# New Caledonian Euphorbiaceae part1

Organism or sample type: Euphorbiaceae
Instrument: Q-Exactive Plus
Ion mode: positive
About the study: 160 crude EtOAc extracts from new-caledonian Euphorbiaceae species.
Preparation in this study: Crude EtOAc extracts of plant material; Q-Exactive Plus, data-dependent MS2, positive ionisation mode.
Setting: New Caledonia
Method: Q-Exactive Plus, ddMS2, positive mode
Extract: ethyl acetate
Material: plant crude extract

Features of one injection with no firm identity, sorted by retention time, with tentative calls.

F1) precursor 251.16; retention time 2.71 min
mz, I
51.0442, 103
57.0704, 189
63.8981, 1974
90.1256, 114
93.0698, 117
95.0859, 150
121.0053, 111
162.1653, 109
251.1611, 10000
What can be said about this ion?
By mass alone: 95.0859 C7H11+, 57.0704 C4H9+. No formula scored well. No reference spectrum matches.

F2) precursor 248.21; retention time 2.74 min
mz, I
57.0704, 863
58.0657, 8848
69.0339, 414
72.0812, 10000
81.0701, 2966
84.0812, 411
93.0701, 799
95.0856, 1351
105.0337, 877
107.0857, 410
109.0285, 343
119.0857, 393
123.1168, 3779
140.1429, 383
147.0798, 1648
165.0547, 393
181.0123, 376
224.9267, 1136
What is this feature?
By mass alone: 123.1168 C9H15+, 95.0856 C7H11+, 81.0701 C6H9+, 72.0812 C4H10N+, 58.0657 C3H8N+, 57.0704 C4H9+. No formula scored well. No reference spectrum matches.

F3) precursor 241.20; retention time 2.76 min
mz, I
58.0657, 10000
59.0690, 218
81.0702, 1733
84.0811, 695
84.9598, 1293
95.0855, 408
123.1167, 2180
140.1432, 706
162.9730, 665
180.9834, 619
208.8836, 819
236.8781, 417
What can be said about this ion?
By mass alone: 123.1167 C9H15+, 81.0702 C6H9+, 58.0657 C3H8N+. No formula scored well. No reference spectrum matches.

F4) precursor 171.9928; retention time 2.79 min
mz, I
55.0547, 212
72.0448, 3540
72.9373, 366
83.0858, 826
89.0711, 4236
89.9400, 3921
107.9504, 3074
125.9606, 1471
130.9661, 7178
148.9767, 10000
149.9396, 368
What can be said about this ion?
Likely inorganic or metal-containing ion. Estimated probability 0.80.

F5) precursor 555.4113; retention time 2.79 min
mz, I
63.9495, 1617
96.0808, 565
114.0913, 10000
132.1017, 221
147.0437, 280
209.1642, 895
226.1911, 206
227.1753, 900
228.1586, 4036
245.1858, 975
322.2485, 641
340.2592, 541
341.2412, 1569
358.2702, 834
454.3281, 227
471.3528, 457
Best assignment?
By mass alone: 114.0913 C6H12NO+, 96.0808 C6H10N+. No formula scored well. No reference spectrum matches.

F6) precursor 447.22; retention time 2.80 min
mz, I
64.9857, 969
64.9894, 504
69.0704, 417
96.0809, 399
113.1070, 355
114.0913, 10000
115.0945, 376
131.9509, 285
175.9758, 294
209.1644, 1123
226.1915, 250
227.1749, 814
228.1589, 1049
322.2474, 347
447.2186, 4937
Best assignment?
By mass alone: 114.0913 C6H12NO+. No formula scored well. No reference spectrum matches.

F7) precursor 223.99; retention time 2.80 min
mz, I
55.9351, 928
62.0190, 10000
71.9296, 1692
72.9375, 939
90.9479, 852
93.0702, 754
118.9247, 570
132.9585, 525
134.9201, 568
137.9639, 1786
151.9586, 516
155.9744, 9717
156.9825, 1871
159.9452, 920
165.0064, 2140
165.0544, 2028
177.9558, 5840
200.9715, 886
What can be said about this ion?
Likely inorganic or metal-containing ion. Estimated probability 0.80.

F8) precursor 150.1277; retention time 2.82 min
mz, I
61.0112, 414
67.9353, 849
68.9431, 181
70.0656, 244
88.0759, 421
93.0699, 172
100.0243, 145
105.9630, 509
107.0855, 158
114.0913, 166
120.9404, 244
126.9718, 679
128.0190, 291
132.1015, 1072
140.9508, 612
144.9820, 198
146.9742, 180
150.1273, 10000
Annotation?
By mass alone: 107.0855 C8H11+, 93.0699 C7H9+, 70.0656 C4H8N+. Possible markers: 70.0656 (proline immonium). No formula scored well. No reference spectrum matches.

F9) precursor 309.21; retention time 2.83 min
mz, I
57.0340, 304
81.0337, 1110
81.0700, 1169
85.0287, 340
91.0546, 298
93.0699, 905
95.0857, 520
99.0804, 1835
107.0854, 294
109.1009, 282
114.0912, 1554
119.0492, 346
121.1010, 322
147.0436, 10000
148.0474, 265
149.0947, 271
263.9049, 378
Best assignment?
By mass alone: 99.0804 C6H11O+, 95.0857 C7H11+, 93.0699 C7H9+, 81.0700 C6H9+, 81.0337 C5H5O+. No formula scored well. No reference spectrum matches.

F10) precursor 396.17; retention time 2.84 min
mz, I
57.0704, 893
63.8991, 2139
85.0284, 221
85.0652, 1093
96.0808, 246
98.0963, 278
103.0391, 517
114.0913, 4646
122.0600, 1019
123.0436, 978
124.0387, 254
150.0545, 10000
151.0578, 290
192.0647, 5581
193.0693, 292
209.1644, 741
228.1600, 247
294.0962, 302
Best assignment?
By mass alone: 122.0600 C7H8NO+, 114.0913 C6H12NO+, 103.0391 C4H7O3+, 85.0652 C5H9O+, 57.0704 C4H9+. No formula scored well. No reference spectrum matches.

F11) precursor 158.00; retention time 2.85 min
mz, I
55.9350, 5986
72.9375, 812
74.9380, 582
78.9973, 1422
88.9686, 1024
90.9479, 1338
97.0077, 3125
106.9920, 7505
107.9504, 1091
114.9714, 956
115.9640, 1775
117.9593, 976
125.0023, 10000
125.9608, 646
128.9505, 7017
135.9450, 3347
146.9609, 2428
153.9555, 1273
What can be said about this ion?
Likely inorganic or metal-containing ion. Estimated probability 0.80.

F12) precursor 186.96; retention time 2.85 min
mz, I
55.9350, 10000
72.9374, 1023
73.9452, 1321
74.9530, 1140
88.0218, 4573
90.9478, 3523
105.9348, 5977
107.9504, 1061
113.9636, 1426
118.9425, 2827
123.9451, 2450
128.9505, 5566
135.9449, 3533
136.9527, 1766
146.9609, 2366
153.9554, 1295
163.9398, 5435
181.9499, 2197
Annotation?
Likely inorganic or metal-containing ion. Estimated probability 0.80.

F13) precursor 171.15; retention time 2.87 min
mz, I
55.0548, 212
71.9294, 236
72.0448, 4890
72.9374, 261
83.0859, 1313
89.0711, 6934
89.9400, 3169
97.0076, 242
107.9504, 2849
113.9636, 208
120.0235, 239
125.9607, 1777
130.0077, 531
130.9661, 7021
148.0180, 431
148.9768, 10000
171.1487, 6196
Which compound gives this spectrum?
By mass alone: 89.0711 C3H9N2O+, 83.0859 C6H11+, 72.0448 C3H6NO+. No formula scored well. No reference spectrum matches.

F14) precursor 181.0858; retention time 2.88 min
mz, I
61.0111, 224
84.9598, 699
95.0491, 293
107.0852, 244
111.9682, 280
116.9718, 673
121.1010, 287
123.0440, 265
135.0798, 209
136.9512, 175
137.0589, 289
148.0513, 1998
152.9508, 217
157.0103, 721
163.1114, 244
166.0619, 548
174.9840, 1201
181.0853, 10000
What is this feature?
By mass alone: 123.0440 C7H7O2+, 107.0852 C8H11+, 95.0491 C6H7O+. No formula scored well. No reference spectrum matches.

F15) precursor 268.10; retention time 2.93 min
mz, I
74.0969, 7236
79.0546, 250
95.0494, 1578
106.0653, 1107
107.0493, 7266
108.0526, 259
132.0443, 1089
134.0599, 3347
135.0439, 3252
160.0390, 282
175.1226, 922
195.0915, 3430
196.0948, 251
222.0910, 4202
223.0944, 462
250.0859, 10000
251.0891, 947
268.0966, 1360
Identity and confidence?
By mass alone: 107.0493 C7H7O+, 106.0653 C7H8N+, 95.0494 C6H7O+, 74.0969 C4H12N+. No formula scored well. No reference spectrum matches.
